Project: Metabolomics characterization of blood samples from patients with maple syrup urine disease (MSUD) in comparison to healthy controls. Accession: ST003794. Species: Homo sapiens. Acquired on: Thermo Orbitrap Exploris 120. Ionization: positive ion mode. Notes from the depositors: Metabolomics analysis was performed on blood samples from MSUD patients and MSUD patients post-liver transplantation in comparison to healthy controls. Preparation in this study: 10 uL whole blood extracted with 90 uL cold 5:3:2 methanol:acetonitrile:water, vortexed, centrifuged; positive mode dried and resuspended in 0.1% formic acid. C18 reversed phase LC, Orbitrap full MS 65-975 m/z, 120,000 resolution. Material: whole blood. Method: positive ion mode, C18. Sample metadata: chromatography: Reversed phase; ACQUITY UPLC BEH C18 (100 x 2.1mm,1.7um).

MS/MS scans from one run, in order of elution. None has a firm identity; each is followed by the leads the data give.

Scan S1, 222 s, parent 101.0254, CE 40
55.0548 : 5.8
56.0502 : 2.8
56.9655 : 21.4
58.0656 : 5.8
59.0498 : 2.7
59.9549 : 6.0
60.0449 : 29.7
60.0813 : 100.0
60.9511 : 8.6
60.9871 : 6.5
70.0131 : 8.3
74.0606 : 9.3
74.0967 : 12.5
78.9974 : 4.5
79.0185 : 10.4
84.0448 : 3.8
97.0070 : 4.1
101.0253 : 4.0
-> Not annotated.

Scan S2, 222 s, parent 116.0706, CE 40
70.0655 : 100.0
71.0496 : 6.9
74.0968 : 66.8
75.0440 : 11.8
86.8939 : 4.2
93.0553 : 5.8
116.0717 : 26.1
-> [M+H]+ of C5H9NO2, probably Proline, O=C(O)C1CCCN1. (p = 0.78) The spectrum may be mixed.
Candidates for C5H9NO2 [M+H]+, with the chance of each: Proline, O=C(O)C1CCCN1, p=0.78; 2-(prop-1-enylamino)acetic acid, CC=CNCC(=O)O, p=0.03; other, p=0.19
Assigned peaks: 70.0655: C4H8N+ pyrrolinium (proline/pyrrolidine immonium); 71.0496: C4H7O+ (loss of CH3NO); 75.0440: C3H7O2+ (loss of C2H3N); 116.0717: C5H10NO2+ (precursor)

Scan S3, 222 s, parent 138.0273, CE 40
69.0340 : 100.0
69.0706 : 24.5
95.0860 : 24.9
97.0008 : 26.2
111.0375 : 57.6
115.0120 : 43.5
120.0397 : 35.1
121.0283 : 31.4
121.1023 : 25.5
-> Low-mass fragments fit 69.0340 C4H5O+.

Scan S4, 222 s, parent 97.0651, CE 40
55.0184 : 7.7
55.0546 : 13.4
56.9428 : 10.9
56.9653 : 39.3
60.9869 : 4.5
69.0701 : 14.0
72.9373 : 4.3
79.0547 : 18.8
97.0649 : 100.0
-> Tentative composition C6H9O+.

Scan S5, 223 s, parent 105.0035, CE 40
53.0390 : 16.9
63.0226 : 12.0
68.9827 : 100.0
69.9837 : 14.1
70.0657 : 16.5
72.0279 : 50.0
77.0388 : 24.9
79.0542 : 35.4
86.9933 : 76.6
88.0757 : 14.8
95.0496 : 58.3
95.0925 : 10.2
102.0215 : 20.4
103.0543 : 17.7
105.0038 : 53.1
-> Losses from the precursor: H2O to 86.9933, 2 H2O to 68.9827.

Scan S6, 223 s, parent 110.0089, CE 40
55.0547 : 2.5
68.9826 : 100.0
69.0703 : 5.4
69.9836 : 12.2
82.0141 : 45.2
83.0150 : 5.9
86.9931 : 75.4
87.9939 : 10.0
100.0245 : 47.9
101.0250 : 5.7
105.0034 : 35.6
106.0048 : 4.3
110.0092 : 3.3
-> Likely magnesium adduct ion: MgC3H4NO2+. (p = 0.88)

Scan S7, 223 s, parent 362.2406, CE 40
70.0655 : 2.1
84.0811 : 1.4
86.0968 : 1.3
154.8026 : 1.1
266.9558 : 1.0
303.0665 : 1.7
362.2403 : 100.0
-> [M+Na]+ of C18H33N3O3, probably O=C1CCCCCNC(=O)CCCCCNC(=O)CCCCCN1. This ion alone may not settle the call. (p = 0.70).
Assigned peaks: 70.0655: C4H8N+; 84.0811: C5H10N+; 86.0968: C5H12N+; 362.2403: C18H33N3NaO3+ (precursor)

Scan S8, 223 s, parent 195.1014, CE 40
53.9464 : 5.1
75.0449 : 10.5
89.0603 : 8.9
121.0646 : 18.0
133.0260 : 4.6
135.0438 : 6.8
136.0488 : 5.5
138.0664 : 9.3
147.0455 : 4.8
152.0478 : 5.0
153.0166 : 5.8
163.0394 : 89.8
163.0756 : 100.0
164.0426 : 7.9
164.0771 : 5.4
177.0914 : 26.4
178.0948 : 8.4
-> Likely formula C11H14O3 ([M+H]+, ion C11H15O3+). (p = 0.86).
Candidates for C11H14O3 [M+H]+, with the chance of each: 3,3-dimethoxy-1-phenylpropan-1-one, COC(CC(=O)c1ccccc1)OC, p=0.11; 1-[3-(dimethoxymethyl)phenyl]ethanone, COC(OC)c1cccc(C(C)=O)c1, p=0.05; 1-[4-(dimethoxymethyl)phenyl]ethanone, COC(OC)c1ccc(C(C)=O)cc1, p=0.03; other, p=0.81
Assigned peaks: 75.0449: C3H7O2+ (loss of C8H8O); 121.0646: C8H9O+ (loss of C3H6O2); 135.0438: C8H7O2+ (loss of C3H8O); 163.0756: C10H11O2+ (loss of CH4O); 177.0914: C11H13O2+ (loss of H2O)
